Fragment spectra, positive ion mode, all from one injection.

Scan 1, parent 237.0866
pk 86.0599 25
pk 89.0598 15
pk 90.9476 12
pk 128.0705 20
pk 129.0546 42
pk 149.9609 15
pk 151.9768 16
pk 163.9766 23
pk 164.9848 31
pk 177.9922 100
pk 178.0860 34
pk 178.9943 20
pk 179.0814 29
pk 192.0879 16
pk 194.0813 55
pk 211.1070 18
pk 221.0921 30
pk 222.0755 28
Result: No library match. No formula scored well. Mass differences fit HNCO to 194.0813. Low-mass fragments fit 129.0546 C6H9O3+, 128.0705 C6H10NO2+, 86.0599 C4H8NO+. Observed at 2.1 min.

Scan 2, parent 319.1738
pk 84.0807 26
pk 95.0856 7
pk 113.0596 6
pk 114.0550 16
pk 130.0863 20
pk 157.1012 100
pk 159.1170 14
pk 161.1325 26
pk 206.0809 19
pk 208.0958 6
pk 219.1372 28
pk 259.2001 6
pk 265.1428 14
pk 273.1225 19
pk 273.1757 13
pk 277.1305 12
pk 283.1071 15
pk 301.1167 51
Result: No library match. No formula scored well. Mass differences fit 3 H2O to 265.1428. Low-mass fragments fit 161.1325 C12H17+, 157.1012 C12H13+, 84.0807 C5H10N+. Commonly read as 84.0807 (lysine or pipecolate immonium), though other structures fit. Observed at 2.8 min.

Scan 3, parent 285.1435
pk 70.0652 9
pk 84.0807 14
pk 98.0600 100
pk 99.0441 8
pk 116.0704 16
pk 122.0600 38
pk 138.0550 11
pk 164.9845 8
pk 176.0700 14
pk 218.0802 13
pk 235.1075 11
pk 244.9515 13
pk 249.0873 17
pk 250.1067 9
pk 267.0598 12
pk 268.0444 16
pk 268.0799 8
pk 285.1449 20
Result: C13H21N2O5+; most likely C13H20N2O5 as [M+H]+. No structure assigned. Estimated probability 0.76. Observed at 2.3 min.

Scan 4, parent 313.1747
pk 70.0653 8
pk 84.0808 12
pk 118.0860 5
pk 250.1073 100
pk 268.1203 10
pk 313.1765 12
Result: Tentative composition C15H25N2O5+. Estimated probability 0.61. Observed at 2.5 min.

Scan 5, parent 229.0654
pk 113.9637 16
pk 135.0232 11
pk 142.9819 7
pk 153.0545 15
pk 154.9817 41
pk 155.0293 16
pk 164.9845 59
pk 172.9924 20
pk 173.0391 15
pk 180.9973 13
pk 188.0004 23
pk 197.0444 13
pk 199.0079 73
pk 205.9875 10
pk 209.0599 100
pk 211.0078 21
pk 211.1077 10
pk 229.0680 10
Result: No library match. No formula scored well. Mass differences fit HF to 209.0599. Low-mass fragments fit 153.0545 C8H9O3+. Observed at 2.1 min.

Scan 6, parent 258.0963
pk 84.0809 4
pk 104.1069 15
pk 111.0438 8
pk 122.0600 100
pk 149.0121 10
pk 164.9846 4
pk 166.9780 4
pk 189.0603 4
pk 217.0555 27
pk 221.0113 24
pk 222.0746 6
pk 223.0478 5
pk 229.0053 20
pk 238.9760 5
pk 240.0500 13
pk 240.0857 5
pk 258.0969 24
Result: Tentative composition C11H16NO6+. Observed at 1.5 min.

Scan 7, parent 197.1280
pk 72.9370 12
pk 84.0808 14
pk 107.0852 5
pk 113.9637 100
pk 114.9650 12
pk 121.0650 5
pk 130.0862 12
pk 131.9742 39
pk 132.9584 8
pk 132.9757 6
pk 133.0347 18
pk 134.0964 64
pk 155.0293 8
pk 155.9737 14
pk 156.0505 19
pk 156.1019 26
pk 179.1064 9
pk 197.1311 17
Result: Tentative composition C10H17N2O2+. Much of the strong signal is not assigned to this ion. Observed at 2.8 min.

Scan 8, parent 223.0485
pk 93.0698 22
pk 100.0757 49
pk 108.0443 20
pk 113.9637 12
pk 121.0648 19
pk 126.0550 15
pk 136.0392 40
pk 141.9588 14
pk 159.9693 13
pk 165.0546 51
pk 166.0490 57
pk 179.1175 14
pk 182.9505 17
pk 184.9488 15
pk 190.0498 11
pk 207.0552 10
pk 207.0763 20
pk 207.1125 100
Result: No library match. No formula scored well. Low-mass fragments fit 126.0550 C6H8NO2+, 108.0443 C6H6NO+, 100.0757 C5H10NO+. Observed at 2.1 min.

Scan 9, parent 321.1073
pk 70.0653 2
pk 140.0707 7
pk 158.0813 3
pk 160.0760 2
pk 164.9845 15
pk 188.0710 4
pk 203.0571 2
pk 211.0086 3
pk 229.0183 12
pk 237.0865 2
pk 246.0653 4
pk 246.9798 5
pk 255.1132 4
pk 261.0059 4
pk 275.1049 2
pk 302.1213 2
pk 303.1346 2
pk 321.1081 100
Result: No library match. No formula scored well. Low-mass fragments fit 158.0813 C7H12NO3+, 140.0707 C7H10NO2+, 70.0653 C4H8N+. Observed at 2.3 min.

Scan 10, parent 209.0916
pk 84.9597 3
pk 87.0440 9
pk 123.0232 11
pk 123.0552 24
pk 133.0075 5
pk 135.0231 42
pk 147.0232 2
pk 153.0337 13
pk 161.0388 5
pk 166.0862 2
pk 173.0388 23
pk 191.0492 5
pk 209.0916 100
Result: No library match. No formula scored well. Low-mass fragments fit 123.0552 C6H7N2O+, 87.0440 C4H7O2+. Observed at 2.6 min.

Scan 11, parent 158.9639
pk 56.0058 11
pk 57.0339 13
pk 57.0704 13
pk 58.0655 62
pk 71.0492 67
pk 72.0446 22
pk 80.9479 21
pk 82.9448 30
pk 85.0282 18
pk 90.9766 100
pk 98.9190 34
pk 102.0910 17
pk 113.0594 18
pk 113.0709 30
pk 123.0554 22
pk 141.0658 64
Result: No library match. No formula scored well. Observed at 0.6 min.

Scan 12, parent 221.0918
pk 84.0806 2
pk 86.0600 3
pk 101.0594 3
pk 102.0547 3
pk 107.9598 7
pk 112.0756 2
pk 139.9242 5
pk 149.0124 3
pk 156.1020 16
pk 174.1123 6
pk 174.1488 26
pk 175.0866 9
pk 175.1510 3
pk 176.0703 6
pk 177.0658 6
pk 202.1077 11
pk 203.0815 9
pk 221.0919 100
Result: Tentative composition C11H13N2O3+. This scan alone may not settle the call. Observed at 2.1 min.

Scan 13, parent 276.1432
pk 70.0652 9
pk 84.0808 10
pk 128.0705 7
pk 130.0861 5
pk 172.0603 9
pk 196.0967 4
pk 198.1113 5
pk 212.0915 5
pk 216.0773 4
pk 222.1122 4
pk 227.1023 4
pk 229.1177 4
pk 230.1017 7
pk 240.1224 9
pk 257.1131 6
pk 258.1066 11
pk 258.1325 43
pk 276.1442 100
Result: Tentative composition C12H22NO6+. This scan alone may not settle the call. Estimated probability 0.81. Observed at 0.7 min.

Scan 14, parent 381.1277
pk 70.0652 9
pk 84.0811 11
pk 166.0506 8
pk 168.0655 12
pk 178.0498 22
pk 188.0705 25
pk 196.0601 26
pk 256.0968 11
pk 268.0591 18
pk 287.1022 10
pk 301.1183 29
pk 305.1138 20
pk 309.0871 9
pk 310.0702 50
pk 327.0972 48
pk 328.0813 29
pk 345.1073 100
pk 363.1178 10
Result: C17H21N2O8+; most likely C17H20N2O8 as [M+H]+. No structure assigned. Estimated probability 0.82. Observed at 2.7 min.

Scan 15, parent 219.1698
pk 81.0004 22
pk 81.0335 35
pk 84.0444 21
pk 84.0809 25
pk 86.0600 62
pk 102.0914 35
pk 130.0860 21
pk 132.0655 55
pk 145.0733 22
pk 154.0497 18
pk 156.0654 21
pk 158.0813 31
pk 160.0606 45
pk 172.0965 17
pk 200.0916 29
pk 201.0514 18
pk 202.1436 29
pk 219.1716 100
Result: Tentative composition C10H23N2O3+. Estimated probability 0.59. Observed at 0.7 min.

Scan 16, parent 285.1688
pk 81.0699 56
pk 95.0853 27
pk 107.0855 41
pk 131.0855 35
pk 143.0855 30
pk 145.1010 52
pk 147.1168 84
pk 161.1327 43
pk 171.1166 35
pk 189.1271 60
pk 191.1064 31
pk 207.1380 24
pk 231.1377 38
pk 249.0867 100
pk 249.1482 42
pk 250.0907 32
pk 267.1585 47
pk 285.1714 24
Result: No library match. No formula scored well. Mass differences fit H2O to 267.1585, 2 H2O to 249.1482, 3 H2O to 231.1377. Low-mass fragments fit 147.1168 C11H15+, 145.1010 C11H13+, 81.0699 C6H9+. Observed at 2.4 min.

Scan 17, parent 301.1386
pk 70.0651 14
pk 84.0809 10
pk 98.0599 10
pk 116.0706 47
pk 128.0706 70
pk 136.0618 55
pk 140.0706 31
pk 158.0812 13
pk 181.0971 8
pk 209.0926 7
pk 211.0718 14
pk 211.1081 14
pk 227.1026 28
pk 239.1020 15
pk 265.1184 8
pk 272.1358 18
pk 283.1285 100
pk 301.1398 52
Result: C13H21N2O6+; most likely C13H20N2O6 as [M+H]+. No structure assigned. Estimated probability 0.73. Observed at 2.2 min.
Ranked candidates for C13H20N2O6 [M+H]+: 0.12 O=C(O)C1CCCN1C(=O)C1CCC(=O)N1CC(O)CO (in silico); 0.88 not listed

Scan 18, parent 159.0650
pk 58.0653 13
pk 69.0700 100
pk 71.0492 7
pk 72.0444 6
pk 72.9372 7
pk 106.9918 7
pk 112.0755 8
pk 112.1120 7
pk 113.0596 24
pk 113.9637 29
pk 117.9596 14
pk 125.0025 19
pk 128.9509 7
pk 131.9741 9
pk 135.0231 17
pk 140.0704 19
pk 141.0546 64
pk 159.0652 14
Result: C7H11O4+; most likely C7H10O4 as [M+H]+. No structure assigned. Estimated probability 0.81. Observed at 2.1 min.

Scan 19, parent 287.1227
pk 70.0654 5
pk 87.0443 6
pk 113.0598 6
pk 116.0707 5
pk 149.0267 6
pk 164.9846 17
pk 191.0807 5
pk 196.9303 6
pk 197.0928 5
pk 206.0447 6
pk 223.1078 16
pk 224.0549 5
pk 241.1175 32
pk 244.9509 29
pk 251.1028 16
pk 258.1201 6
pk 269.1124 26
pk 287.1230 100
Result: Tentative composition C12H19N2O6+. Estimated probability 0.76. Observed at 1.8 min.
Ranked candidates: 0.07 Deoxyfructosazine, OCC(O)C(O)Cc1cnc(C(O)C(O)C(O)CO)cn1 as [M+H-H2O]+; 0.06 COC1=C(NC=CO)CC(O)(CO)CC1=NCC(=O)O as [M+H]+ (in silico); 0.03 COC1=C(NC=O)CC(O)(CO)CC1=NC=C(O)CO as [M+H]+ (in silico); 0.84 not listed

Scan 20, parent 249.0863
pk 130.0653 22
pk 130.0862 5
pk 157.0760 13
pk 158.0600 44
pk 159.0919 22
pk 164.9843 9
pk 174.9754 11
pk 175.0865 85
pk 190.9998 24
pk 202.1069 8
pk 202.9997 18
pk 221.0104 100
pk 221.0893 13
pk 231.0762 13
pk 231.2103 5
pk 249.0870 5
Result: Tentative composition C12H13N2O4+. Estimated probability 0.85. Observed at 1.6 min.

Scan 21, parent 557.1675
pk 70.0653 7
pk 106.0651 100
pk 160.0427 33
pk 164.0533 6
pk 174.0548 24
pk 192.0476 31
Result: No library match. No formula scored well. Low-mass fragments fit 106.0651 C7H8N+, 70.0653 C4H8N+. Observed at 2.9 min.

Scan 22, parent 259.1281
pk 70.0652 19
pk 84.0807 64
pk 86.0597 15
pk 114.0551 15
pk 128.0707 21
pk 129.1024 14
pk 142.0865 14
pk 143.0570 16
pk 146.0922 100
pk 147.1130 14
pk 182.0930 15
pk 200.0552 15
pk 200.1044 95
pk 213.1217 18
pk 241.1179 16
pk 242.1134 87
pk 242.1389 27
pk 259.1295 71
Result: Tentative composition C11H19N2O5+. Estimated probability 0.78. Observed at 0.7 min.

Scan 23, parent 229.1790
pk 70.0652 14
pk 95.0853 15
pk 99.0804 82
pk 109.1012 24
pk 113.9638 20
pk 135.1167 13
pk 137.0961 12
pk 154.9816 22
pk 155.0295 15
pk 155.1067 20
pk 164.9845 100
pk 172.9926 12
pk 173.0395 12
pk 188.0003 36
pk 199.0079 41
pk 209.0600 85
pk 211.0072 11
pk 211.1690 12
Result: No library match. No formula scored well. Mass differences fit H2O to 211.1690. Low-mass fragments fit 155.1067 C9H15O2+, 109.1012 C8H13+, 99.0804 C6H11O+. Observed at 3.0 min.

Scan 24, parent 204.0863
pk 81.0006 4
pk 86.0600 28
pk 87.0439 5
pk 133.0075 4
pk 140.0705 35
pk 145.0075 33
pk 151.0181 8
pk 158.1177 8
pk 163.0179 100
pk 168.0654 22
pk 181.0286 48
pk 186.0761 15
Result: Tentative composition C8H14NO5+. This scan alone may not settle the call. Much of the strong signal is not assigned to this ion. Observed at 2.0 min.

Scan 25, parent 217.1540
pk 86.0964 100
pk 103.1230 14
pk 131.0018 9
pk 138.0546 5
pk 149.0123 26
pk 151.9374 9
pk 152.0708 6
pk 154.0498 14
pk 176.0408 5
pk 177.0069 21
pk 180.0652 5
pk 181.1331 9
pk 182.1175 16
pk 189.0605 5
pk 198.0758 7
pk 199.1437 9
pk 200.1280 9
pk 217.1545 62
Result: Tentative composition C10H21N2O3+. Estimated probability 0.83. Observed at 1.7 min.

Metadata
Organism or sample type: Equus quagga boehmi
Instrument: Q Exactive
Method: LC-MS/MS, Q Exactive, DDA
Material: feces
Extract: 50% methanol
Data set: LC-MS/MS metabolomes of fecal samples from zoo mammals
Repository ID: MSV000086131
